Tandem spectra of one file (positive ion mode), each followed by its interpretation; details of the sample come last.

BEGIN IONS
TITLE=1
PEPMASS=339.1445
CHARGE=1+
119.0857 19 C9H11+
133.1013 17 C10H13+
145.1014 22 C11H13+
157.1012 20 C12H13+
159.0804 22 C11H11O+
161.0961 19 C11H13O+
171.1170 18 C13H15+
173.0963 32 C12H13O+
177.0909 19 C11H13O2+
187.1118 27 C13H15O+
201.0911 28 C13H13O2+
201.1275 17 C14H17O+
205.0859 18 C12H13O3+
215.1070 39 C14H15O2+
219.1014 21 C13H15O3+
229.1223 29 C15H17O2+
233.1167 28 C14H17O3+
243.1019 26 C15H15O3+ (loss of C2H8O4)
247.1323 22 C15H19O3+ (loss of C2H4O4)
257.1178 32 C16H17O3+ (loss of CH6O4)
261.1133 39 C15H17O4+ (loss of C2H6O3)
275.1286 45 C16H19O4+ (loss of CH2O2 + H2O)
279.1267 17
293.1396 33 C16H21O5+ (loss of CH2O2)
303.1235 35 C17H19O5+ (loss of 2 H2O)
307.1277 24
321.1355 49
339.1439 100 C17H23O7+ (precursor)
END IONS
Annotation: Ion C17H23O7+, likely [M+H]+ of C17H22O7; structure open. Confidence 0.95. Eluted at 4.9 min.

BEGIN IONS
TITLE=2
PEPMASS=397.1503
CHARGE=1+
95.0493 18 C6H7O+
185.0962 19 C13H13O+
187.1121 18 C13H15O+
199.1125 18 C14H15O+
217.0859 19 C13H13O3+
227.1071 19 C15H15O2+
229.1230 20 C15H17O2+
231.1017 24 C14H15O3+
241.0864 19
245.1169 27 C15H17O3+
255.1016 31 C16H15O3+
259.0960 19 C15H15O4+
259.1340 19 C16H19O3+
269.1179 20 C17H17O3+
273.1128 33 C16H17O4+
287.1285 30 C17H19O4+
301.1073 26 C17H17O5+ (loss of C2H8O4)
305.1396 20 C17H21O5+ (loss of C2H4O4)
315.1236 29 C18H19O5+ (loss of CH6O4)
319.1193 30
333.1341 37 C18H21O6+ (loss of CH2O2 + H2O)
337.1277 18 C17H21O7+ (loss of C2H4O2)
351.1455 19 C18H23O7+ (loss of CH2O2)
361.1288 32 C19H21O7+ (loss of 2 H2O)
361.1698 19
365.1231 19 C18H21O8+ (loss of CH4O)
379.1375 45
397.1479 100 C19H25O9+ (precursor)
END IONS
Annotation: Ion C19H25O9+, likely [M+H]+ of C19H24O9; structure open. Confidence 0.94. Eluted at 4.9 min.

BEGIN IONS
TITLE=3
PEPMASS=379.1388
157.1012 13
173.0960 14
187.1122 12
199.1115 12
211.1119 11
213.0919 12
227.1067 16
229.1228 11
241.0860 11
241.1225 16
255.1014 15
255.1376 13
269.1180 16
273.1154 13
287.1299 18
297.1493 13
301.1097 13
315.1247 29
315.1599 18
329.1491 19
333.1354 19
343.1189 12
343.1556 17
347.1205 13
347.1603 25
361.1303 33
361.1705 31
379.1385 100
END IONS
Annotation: Composition C19H23O8+; not identified further. Eluted at 4.9 min.

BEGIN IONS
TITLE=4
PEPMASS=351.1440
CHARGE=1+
157.1012 18 C12H13+
159.0806 14 C11H11O+
159.1170 14 C12H15+
171.1170 20 C13H15+
173.0958 18 C12H13O+
185.0963 17 C13H13O+
189.0907 14 C12H13O2+
199.1120 19 C14H15O+
203.1069 15 C13H15O2+
213.0914 16 C14H13O2+
217.1224 19 C14H17O2+
227.1067 23 C15H15O2+
229.1224 14 C15H17O2+
231.1007 15
241.1223 17 C16H17O2+
243.1384 14 C16H19O2+
245.1167 21 C15H17O3+
259.1325 21 C16H19O3+ (loss of C2H4O4)
269.1180 18 C17H17O3+ (loss of CH6O4)
273.1135 21 C16H17O4+ (loss of C2H6O3)
287.1289 41 C17H19O4+ (loss of CH2O2 + H2O)
291.1245 15
305.1404 29
315.1235 24 C18H19O5+ (loss of 2 H2O)
315.1609 15
319.1094 54
333.1367 46
351.1454 100 C18H23O7+ (precursor)
END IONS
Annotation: Ion C18H23O7+, likely [M+H]+ of C18H22O7; structure open. Confidence 0.94. Eluted at 4.9 min.

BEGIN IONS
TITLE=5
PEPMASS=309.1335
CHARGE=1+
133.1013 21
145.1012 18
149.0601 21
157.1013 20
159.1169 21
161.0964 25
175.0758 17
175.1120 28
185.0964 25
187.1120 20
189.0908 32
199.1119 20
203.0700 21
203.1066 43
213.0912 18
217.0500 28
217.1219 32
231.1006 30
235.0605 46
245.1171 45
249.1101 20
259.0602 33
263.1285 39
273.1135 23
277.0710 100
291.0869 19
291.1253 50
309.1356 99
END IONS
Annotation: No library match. No formula scored well. Precursor loses 2 H2O to 273.1135, CH2O2 to 263.1285, CH2O2 + H2O to 245.1171, C6H8O6 to 133.1013. Fragments with one fitting formula: 159.1169 C12H15+, 157.1013 C12H13+, 145.1012 C11H13+, 133.1013 C10H13+. Eluted at 4.9 min.

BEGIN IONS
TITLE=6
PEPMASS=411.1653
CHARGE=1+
173.0963 28 C12H13O+
185.0961 23 C13H13O+
199.1118 22 C14H15O+
213.0915 31 C14H13O2+
215.1071 23 C14H15O2+
227.1077 34 C15H15O2+
241.1229 27 C16H17O2+
243.1016 23 C15H15O3+
255.1019 23
259.0957 24
269.1174 34 C17H17O3+
273.1132 22 C16H17O4+
283.1331 25 C18H19O3+
287.0923 22
287.1286 32 C17H19O4+
301.1440 33 C18H21O4+
315.1237 36 C18H19O5+ (loss of C2H8O4)
319.1187 22 C17H19O6+ (loss of C3H8O3)
329.1393 42 C19H21O5+ (loss of CH6O4)
333.1345 35 C18H21O6+ (loss of C2H6O3)
347.1497 40 C19H23O6+ (loss of CH2O2 + H2O)
357.1336 26 C20H21O6+ (loss of 3 H2O)
365.1624 23
375.1452 42 C20H23O7+ (loss of 2 H2O)
379.1487 25
393.1167 26
393.1601 50
411.1663 100 C20H27O9+ (precursor)
END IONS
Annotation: Ion C20H27O9+, likely [M+H]+ of C20H26O9; structure open. Confidence 0.92. Eluted at 5.0 min.

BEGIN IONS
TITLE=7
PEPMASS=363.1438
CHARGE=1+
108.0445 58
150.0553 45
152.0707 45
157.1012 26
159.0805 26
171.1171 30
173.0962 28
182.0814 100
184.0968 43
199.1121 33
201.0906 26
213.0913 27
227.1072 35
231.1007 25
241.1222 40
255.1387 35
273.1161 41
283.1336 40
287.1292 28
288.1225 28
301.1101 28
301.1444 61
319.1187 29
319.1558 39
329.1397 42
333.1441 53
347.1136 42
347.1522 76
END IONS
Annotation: Ion C19H23O7+, likely [M+H]+ of C19H22O7; structure open. Eluted at 5.0 min.

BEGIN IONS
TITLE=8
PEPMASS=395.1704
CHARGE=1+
185.0963 28 C13H13O+
201.0912 30 C13H13O2+
203.1069 25 C13H15O2+
215.1066 35 C14H15O2+
225.1283 27 C16H17O+
229.1222 27 C15H17O2+
241.1231 25 C16H17O2+
243.1009 28
243.1378 26 C16H19O2+
257.1169 40 C16H17O3+
271.0975 30
271.1330 35 C17H19O3+
285.1128 34 C17H17O4+
285.1486 29 C18H21O3+
289.1075 30 C16H17O5+
299.1281 28 C18H19O4+ (loss of C2H8O4)
303.1247 27
313.1436 39 C19H21O4+ (loss of CH6O4)
317.1034 28 C17H17O6+ (loss of C3H10O2)
317.1402 31
331.1181 36 C18H19O6+ (loss of C2H8O2)
331.1545 43 C19H23O5+ (loss of CH2O2 + H2O)
346.1490 37
349.1283 35 C18H21O7+ (loss of C2H6O)
359.1500 49 C20H23O6+ (loss of 2 H2O)
377.1233 44
377.1629 59
395.1714 100 C20H27O8+ (precursor)
END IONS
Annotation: Ion C20H27O8+, likely [M+H]+ of C20H26O8; structure open. Confidence 0.93. Eluted at 5.0 min.

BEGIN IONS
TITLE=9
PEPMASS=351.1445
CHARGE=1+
119.0857 16 C9H11+
145.1013 16 C11H13+
157.1015 20 C12H13+
159.1172 16 C12H15+
171.1167 16 C13H15+
173.0961 16 C12H13O+
185.0966 17 C13H13O+
187.1118 19 C13H15O+
199.1119 21 C14H15O+
203.1068 22 C13H15O2+
213.0909 16 C14H13O2+
213.1274 17 C15H17O+
217.1221 20 C14H17O2+
227.1066 24 C15H15O2+
241.1226 24 C16H17O2+
245.1165 23
255.1023 17 C16H15O3+ (loss of C2H8O4)
259.1336 27 C16H19O3+ (loss of C2H4O4)
269.1174 18 C17H17O3+ (loss of CH6O4)
273.1152 24
287.1290 41 C17H19O4+ (loss of CH2O2 + H2O)
291.1259 18
305.1397 35 C17H21O5+ (loss of CH2O2)
315.1235 24 C18H19O5+ (loss of 2 H2O)
319.1271 28
333.1358 48
333.1731 19
351.1448 100 C18H23O7+ (precursor)
END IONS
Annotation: Ion C18H23O7+, likely [M+H]+ of C18H22O7; structure open. Confidence 0.96. Eluted at 5.0 min.

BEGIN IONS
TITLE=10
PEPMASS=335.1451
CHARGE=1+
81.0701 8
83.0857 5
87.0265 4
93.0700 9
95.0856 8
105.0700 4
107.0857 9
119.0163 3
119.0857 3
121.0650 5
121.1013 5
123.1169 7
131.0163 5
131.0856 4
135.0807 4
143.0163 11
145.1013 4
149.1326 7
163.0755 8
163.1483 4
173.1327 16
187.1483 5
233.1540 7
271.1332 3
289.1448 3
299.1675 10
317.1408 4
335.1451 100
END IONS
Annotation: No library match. No formula scored well. Precursor loses HCl to 299.1675. Fragments with one fitting formula: 173.1327 C13H17+, 163.1483 C12H19+, 149.1326 C11H17+, 145.1013 C11H13+, 135.0807 C9H11O+, 131.0856 C10H11+, 123.1169 C9H15+, 121.1013 C9H13+, 121.0650 C8H9O+, 119.0857 C9H11+, 107.0857 C8H11+, 105.0700 C8H9+, 95.0856 C7H11+, 93.0700 C7H9+, 83.0857 C6H11+, 81.0701 C6H9+. Eluted at 5.0 min.

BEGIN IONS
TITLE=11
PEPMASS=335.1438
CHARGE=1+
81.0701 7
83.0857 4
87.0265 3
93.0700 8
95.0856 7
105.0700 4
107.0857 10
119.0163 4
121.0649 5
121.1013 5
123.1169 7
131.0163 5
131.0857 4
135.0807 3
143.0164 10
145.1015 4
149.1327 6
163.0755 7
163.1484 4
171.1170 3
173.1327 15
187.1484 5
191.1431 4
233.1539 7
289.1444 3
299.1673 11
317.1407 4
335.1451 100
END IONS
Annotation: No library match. No formula scored well. Precursor loses HCl to 299.1673. Fragments with one fitting formula: 173.1327 C13H17+, 171.1170 C13H15+, 163.1484 C12H19+, 149.1327 C11H17+, 145.1015 C11H13+, 135.0807 C9H11O+, 131.0857 C10H11+, 123.1169 C9H15+, 121.1013 C9H13+, 121.0649 C8H9O+, 107.0857 C8H11+, 105.0700 C8H9+, 95.0856 C7H11+, 93.0700 C7H9+, 83.0857 C6H11+, 81.0701 C6H9+. Eluted at 5.0 min.

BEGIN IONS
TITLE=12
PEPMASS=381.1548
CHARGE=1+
157.1013 19 C12H13+
159.0805 18 C11H11O+
171.1167 20 C13H15+
173.0962 21 C12H13O+
185.0965 18 C13H13O+
187.1120 20 C13H15O+
189.0912 18 C12H13O2+
201.0912 22 C13H13O2+
203.1064 18 C13H15O2+
211.1124 19 C15H15O+
215.1072 27 C14H15O2+
229.1222 31 C15H17O2+
243.1017 22 C15H15O3+
257.1167 32 C16H17O3+
271.1335 31 C17H19O3+
275.1286 24 C16H19O4+
285.1132 22 C17H17O4+ (loss of C2H8O4)
289.1446 20 C17H21O4+ (loss of C2H4O4)
299.1282 34 C18H19O4+ (loss of CH6O4)
303.1237 28 C17H19O5+ (loss of C2H6O3)
317.1392 45 C18H21O5+ (loss of CH2O2 + H2O)
321.1352 19
335.1506 27 C18H23O6+ (loss of CH2O2)
345.1341 32 C19H21O6+ (loss of 2 H2O)
349.0948 28
349.1371 28
363.1464 50
381.1550 100 C19H25O8+ (precursor)
END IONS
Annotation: Ion C19H25O8+, likely [M+H]+ of C19H24O8; structure open. Confidence 0.94. Eluted at 5.1 min.

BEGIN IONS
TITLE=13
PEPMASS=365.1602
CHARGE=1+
157.1015 22 C12H13+
171.1169 20 C13H15+
173.0963 22 C12H13O+
185.0964 21 C13H13O+
199.1121 26 C14H15O+
213.0914 21 C14H13O2+
213.1274 22 C15H17O+
215.1072 21 C14H15O2+
227.1071 31 C15H15O2+
241.1224 33 C16H17O2+
245.1170 22 C15H17O3+
255.1384 31 C17H19O2+
259.1322 25
269.1175 22 C17H17O3+ (loss of C2H8O4)
273.1133 25 C16H17O4+ (loss of C3H8O3)
273.1492 24 C17H21O3+ (loss of C2H4O4)
283.1335 29 C18H19O3+ (loss of CH6O4)
287.1289 35 C17H19O4+ (loss of C2H6O3)
301.1098 20
301.1440 56 C18H21O4+ (loss of CH2O2 + H2O)
305.1409 20
319.1187 23 C17H19O6+ (loss of C2H6O)
319.1553 35 C18H23O5+ (loss of CH2O2)
329.1391 38 C19H21O5+ (loss of 2 H2O)
333.1425 23
347.1135 24
347.1512 55
365.1615 100 C19H25O7+ (precursor)
END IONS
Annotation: Ion C19H25O7+, likely [M+H]+ of C19H24O7; structure open. Confidence 0.89. Eluted at 5.1 min.

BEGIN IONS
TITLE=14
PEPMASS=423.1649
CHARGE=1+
95.0493 19 C6H7O+
109.0648 18 C7H9O+
159.0806 14 C11H11O+
175.0755 16 C11H11O2+
201.0910 15 C13H13O2+
211.1120 17 C15H15O+
225.1280 17 C16H17O+
229.1227 16 C15H17O2+
239.1082 14
241.1227 19 C16H17O2+
253.1235 18 C17H17O2+
267.1386 15 C18H19O2+
271.1311 18
281.1176 16 C18H17O3+
285.1129 20 C17H17O4+
295.1331 14 C19H19O3+
299.1285 24 C18H19O4+
313.1441 22 C19H21O4+
317.1394 15 C18H21O5+
327.1234 19 C19H19O5+ (loss of C2H8O4)
341.1392 24 C20H21O5+ (loss of CH6O4)
345.1368 16
359.1513 27
377.1625 19
387.1414 26
391.1487 18
405.1564 39 C21H25O8+ (loss of H2O)
423.1660 100 C21H27O9+ (precursor)
END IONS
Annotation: Ion C21H27O9+, likely [M+H]+ of C21H26O9; structure open. Confidence 0.85. Eluted at 5.1 min.

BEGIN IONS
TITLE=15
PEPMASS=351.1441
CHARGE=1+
145.1013 15 C11H13+
157.1014 20 C12H13+
159.0806 15 C11H11O+
161.0963 14 C11H13O+
171.1168 20 C13H15+
173.0963 15 C12H13O+
185.0963 20 C13H13O+
189.0912 15 C12H13O2+
199.1119 21 C14H15O+
203.1070 16 C13H15O2+
213.0910 16 C14H13O2+
213.1273 17 C15H17O+
217.1221 17 C14H17O2+
227.1067 23 C15H15O2+
231.1009 14
241.1220 26 C16H17O2+
245.1166 25
259.1335 25 C16H19O3+ (loss of C2H4O4)
269.1172 17 C17H17O3+ (loss of CH6O4)
273.1136 24
287.1294 40
291.1249 17
305.1393 32 C17H21O5+ (loss of CH2O2)
315.1232 22 C18H19O5+ (loss of 2 H2O)
315.1597 17
319.1241 22
333.1362 52
351.1448 100 C18H23O7+ (precursor)
END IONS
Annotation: Ion C18H23O7+, likely [M+H]+ of C18H22O7; structure open. Confidence 0.88. Eluted at 5.1 min.

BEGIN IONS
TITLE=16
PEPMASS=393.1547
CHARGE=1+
95.0496 12 C6H7O+
171.1169 12 C13H15+
185.0962 12 C13H13O+
199.1121 15 C14H15O+
201.0913 13 C13H13O2+
211.1124 12 C15H15O+
213.1278 13 C15H17O+
223.1136 12
227.1072 18 C15H15O2+
241.1224 20 C16H17O2+
255.1009 13
255.1393 17 C17H19O2+
269.1182 20 C17H17O3+
283.1336 21 C18H19O3+
287.1285 20 C17H19O4+
297.1132 14 C18H17O4+ (loss of C2H8O4)
301.1090 12
301.1444 19 C18H21O4+ (loss of C2H4O4)
311.1283 17 C19H19O4+ (loss of CH6O4)
315.1285 17
329.1394 31 C19H21O5+ (loss of CH2O2 + H2O)
333.1345 13 C18H21O6+ (loss of C2H4O2)
347.1507 22 C19H23O6+ (loss of CH2O2)
357.1339 17 C20H21O6+ (loss of 2 H2O)
361.1403 15
375.1109 13
375.1512 35
393.1560 100 C20H25O8+ (precursor)
END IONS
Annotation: Ion C20H25O8+, likely [M+H]+ of C20H24O8; structure open. Confidence 0.89. Eluted at 5.1 min.

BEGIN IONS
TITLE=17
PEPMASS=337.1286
157.1014 23 C12H13+
159.1171 16 C12H15+
173.0961 18 C12H13O+
185.0963 18 C13H13O+
187.1118 17 C13H15O+
189.0910 20 C12H13O2+
199.1121 19 C14H15O+
203.1066 20 C13H15O2+
213.0915 16 C14H13O2+
213.1273 17 C15H17O+
227.1069 18 C15H15O2+
231.1017 25 C14H15O3+
231.1373 17 C15H19O2+
245.1165 23
255.1390 16
259.0977 19 C15H15O4+ (loss of C2H6O3)
259.1336 18 C16H19O3+ (loss of CH2O4)
273.1142 25
273.1493 30
288.1432 43
291.1238 26 C16H19O5+ (loss of CH2O2)
291.1602 16
301.1442 29
305.1105 15
305.1494 21
319.1186 33 C17H19O6+ (loss of H2O)
319.1559 43
337.1283 100 C17H21O7+ (precursor)
END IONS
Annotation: Tentative composition C17H21O7+. Confidence 0.81. Eluted at 5.2 min.

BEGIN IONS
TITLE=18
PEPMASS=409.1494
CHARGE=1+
95.0494 12 C6H7O+
109.0650 12 C7H9O+
173.0958 12 C12H13O+
211.1123 14 C15H15O+
239.0066 16
257.1167 19 C16H17O3+
271.0979 13
271.1328 13 C17H19O3+
285.1129 22 C17H17O4+
285.1487 14 C18H21O3+
299.1289 18 C18H19O4+
303.1237 13 C17H19O5+
313.1080 15 C18H17O5+ (loss of C2H8O4)
313.1444 14 C19H21O4+ (loss of CH4O5)
317.1405 13
327.1234 15 C19H19O5+ (loss of CH6O4)
327.1603 14
331.1189 14 C18H19O6+ (loss of C2H6O3)
345.1339 23 C19H21O6+ (loss of CH2O2 + H2O)
345.1712 14
359.1579 13
363.1428 17
373.1252 18
373.1697 16
377.1230 13 C19H21O8+ (loss of CH4O)
391.1357 29
391.1880 13
409.1487 100 C20H25O9+ (precursor)
END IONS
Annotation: Ion C20H25O9+, likely [M+H]+ of C20H24O9; structure open. Confidence 0.88. Eluted at 5.2 min.

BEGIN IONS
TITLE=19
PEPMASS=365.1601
109.0650 19 C7H9O+
157.1013 24 C12H13+
173.0961 24 C12H13O+
185.0963 19 C13H13O+
213.0919 20 C14H13O2+
213.1273 21 C15H17O+
215.1067 19 C14H15O2+
227.1079 24 C15H15O2+
241.1223 31 C16H17O2+
245.1166 22 C15H17O3+
255.1385 26 C17H19O2+
259.1046 28
259.1339 29 C16H19O3+
269.1178 20 C17H17O3+ (loss of C2H8O4)
273.1142 23
273.1490 23 C17H21O3+ (loss of C2H4O4)
283.1334 31 C18H19O3+ (loss of CH6O4)
287.1295 26
301.1107 23
301.1444 49 C18H21O4+ (loss of CH2O2 + H2O)
305.1413 20
319.1185 20 C17H19O6+ (loss of C2H6O)
319.1554 33 C18H23O5+ (loss of CH2O2)
329.1396 39 C19H21O5+ (loss of 2 H2O)
333.1432 36
347.1128 28
347.1517 55
365.1611 100 C19H25O7+ (precursor)
END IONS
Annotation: Ion C19H25O7+, likely [M+H]+ of C19H24O7; structure open. Confidence 0.95. Eluted at 5.2 min.

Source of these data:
Source given for the study: environmental samples
Acquired on: Q Exactive
Study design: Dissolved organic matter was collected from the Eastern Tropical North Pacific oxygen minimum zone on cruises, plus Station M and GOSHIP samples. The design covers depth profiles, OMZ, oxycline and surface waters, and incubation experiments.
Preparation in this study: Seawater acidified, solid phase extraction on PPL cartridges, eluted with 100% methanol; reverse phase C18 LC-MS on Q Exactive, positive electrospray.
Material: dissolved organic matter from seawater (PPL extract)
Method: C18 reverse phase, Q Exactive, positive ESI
Extract: solid phase extraction (PPL), methanol
Dataset: Lab ETNP 2017 and 2018
MassIVE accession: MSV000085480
